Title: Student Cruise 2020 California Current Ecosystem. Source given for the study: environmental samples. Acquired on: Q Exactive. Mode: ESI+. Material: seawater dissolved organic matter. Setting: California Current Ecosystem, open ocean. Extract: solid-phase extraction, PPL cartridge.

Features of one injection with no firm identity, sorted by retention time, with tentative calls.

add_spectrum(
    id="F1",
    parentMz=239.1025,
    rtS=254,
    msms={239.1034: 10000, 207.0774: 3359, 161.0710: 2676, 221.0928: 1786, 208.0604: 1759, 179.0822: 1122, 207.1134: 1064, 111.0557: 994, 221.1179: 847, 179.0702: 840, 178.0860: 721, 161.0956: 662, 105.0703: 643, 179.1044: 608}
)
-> Likely formula C11H14N2O4 ([M+H]+, ion C11H15N2O4+). (p = 0.84).
Peak assignments: 105.0703 C8H9+; 111.0557 C5H7N2O+; 161.0710 C9H9N2O+ (C2H6O3 lost); 178.0860 C10H12NO2+ (CH3NO2 lost); 179.0702 C10H11O3+ (CH4N2O lost); 179.0822 C9H11N2O2+ (C2H4O2 lost); 207.0774 C10H11N2O3+ (CH4O lost); 208.0604 C10H10NO4+ (CH5N lost); 221.0928 C11H13N2O3+ (H2O lost); 239.1034 C11H15N2O4+ precursor

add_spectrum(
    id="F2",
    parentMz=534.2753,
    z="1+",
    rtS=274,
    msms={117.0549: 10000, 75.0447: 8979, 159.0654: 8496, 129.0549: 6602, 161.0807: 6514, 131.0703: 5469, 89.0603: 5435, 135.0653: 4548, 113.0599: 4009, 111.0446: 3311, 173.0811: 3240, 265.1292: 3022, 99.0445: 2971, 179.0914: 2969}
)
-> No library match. Ranked ion formulas (unconfirmed): C21H44NO14+ (86% of fragment height). If C21H44NO14+: assigned ions: 265.1292 C11H21O7+, 179.0914 C7H15O5+, 173.0811 C8H13O4+, 161.0807 C7H13O4+, 159.0654 C7H11O4+, 135.0653 C5H11O4+, 131.0703 C6H11O3+, 129.0549 C6H9O3+, 117.0549 C5H9O3+, 113.0599 C6H9O2+, 111.0446 C6H7O2+, 99.0445 C5H7O2+, 89.0603 C4H9O2+, 75.0447 C3H7O2+.

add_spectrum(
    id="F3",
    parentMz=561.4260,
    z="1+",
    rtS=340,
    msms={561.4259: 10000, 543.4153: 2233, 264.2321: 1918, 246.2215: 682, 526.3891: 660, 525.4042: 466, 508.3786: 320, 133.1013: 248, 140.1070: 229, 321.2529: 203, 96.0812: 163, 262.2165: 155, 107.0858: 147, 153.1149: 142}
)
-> The ion is C33H57N2O5+. (p = 1.00).
Peak assignments: 96.0812 C6H10N+; 107.0858 C8H11+; 133.1013 C10H13+; 140.1070 C8H14NO+; 246.2215 C17H28N+; 262.2165 C17H28NO+; 264.2321 C17H30NO+; 508.3786 C33H50NO3+ (2 H2O + NH3 lost); 561.4259 C33H57N2O5+ precursor

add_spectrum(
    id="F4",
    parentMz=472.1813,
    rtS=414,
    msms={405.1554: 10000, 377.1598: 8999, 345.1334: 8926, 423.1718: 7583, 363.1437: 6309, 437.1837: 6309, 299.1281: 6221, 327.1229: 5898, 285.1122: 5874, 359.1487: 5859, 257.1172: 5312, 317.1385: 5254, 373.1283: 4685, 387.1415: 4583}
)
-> Likely formula C21H26O11 ([M+NH4]+, ion C21H30NO11+). (p = 0.74).
Peak assignments: 257.1172 C16H17O3+; 299.1281 C18H19O4+; 317.1385 C18H21O5+; 327.1229 C19H19O5+; 345.1334 C19H21O6+; 373.1283 C20H21O7+ (CH9NO4 lost); 377.1598 C20H25O7+ (CH5NO4 lost)

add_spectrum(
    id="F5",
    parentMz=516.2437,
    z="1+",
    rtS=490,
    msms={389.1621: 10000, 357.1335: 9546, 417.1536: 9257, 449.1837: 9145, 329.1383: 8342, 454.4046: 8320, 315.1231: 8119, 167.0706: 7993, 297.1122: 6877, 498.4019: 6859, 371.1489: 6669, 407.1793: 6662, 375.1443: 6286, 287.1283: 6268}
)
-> Tentative composition C24H38NO11+. Another ion of the same compound would help confirm this.

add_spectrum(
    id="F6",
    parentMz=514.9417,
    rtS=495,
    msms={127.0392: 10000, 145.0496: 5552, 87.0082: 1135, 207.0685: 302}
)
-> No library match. Formula: undetermined. By mass alone: 127.0392 C6H7O3+, 87.0082 C3H3O3+.

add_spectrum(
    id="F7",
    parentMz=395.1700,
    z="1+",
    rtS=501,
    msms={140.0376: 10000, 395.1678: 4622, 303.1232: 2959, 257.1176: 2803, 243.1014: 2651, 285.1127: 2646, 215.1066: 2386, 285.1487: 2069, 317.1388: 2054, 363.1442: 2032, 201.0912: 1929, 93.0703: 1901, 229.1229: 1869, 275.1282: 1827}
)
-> Likely formula C20H26O8 ([M+H]+, ion C20H27O8+). (p = 0.94).
Peak assignments: 93.0703 C7H9+; 201.0912 C13H13O2+; 215.1066 C14H15O2+; 229.1229 C15H17O2+; 243.1014 C15H15O3+; 257.1176 C16H17O3+; 275.1282 C16H19O4+; 285.1127 C17H17O4+; 285.1487 C18H21O3+; 303.1232 C17H19O5+ (C3H8O3 lost); 317.1388 C18H21O5+ (C2H6O3 lost); 363.1442 C19H23O7+ (CH4O lost); 395.1678 C20H27O8+ precursor

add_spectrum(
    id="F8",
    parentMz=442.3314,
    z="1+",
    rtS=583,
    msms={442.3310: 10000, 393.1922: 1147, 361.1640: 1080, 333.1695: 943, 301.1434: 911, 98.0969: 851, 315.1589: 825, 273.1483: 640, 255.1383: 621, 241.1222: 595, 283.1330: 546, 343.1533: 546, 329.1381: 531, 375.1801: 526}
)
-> Tentative composition C28H44NO3+. (p = 0.53).
Peak assignments: 98.0969 C6H12N+; 241.1222 C16H17O2+; 255.1383 C17H19O2+; 442.3310 C28H44NO3+ precursor

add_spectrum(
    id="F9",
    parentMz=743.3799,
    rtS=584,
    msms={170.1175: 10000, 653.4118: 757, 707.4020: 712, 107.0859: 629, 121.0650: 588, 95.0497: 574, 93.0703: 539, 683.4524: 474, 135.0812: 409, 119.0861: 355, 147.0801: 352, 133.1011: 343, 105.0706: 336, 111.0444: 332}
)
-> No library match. Formula: undetermined. By mass alone: 121.0650 C8H9O+, 107.0859 C8H11+, 95.0497 C6H7O+, 93.0703 C7H9+.

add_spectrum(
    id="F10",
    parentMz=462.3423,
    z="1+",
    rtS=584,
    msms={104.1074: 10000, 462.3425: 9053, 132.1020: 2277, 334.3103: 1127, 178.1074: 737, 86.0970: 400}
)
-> Tentatively LDGCC 14:0, CCCCCCCCCCCCCC(=O)OCC(O)COC(OCC[N+](C)(C)C)C(=O)[O-] or a related isomer (C24H47NO7, [M+H]+). (p = 0.62).
Ranked candidates for C24H47NO7 [M+H]+: LDGCC 14:0, CCCCCCCCCCCCCC(=O)OCC(O)COC(OCC[N+](C)(C)C)C(=O)[O-], p=0.62; something else, p=0.38
Peak assignments: 86.0970 C5H12N+; 104.1074 C5H14NO+; 132.1020 C6H14NO2+; 178.1074 C7H16NO4+; 462.3425 C24H48NO7+ precursor

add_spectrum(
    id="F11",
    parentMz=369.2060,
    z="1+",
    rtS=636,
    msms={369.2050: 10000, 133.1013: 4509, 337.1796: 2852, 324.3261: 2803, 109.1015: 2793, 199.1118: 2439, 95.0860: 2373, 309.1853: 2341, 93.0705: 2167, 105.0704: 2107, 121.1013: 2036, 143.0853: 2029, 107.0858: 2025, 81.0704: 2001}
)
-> Tentative composition C23H29O4+. (p = 0.58).
Peak assignments: 81.0704 C6H9+; 93.0705 C7H9+; 95.0860 C7H11+; 105.0704 C8H9+; 107.0858 C8H11+; 109.1015 C8H13+; 121.1013 C9H13+; 133.1013 C10H13+; 143.0853 C11H11+; 199.1118 C14H15O+; 309.1853 C21H25O2+ (C2H4O2 lost); 369.2050 C23H29O4+ precursor

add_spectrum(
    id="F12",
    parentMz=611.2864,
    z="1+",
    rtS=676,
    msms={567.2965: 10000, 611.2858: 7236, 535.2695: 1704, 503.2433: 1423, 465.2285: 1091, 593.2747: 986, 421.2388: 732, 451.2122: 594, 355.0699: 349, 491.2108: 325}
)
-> Likely formula C35H38N4O6 ([M+H]+, ion C35H39N4O6+).

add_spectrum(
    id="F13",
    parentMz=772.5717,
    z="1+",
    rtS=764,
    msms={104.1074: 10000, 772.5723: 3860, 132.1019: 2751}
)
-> Tentative composition C46H78NO8+.
Peak assignments: 104.1074 C5H14NO+; 132.1019 C6H14NO2+; 772.5723 C46H78NO8+ precursor

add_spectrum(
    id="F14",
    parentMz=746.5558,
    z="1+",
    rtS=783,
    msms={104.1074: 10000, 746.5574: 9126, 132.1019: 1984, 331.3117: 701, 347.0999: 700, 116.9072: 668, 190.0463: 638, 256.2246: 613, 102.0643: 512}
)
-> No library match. Formula: undetermined. By mass alone: 132.1019 C6H14NO2+, 104.1074 C5H14NO+. Often a marker: 104.1074 (choline); isomers are possible.
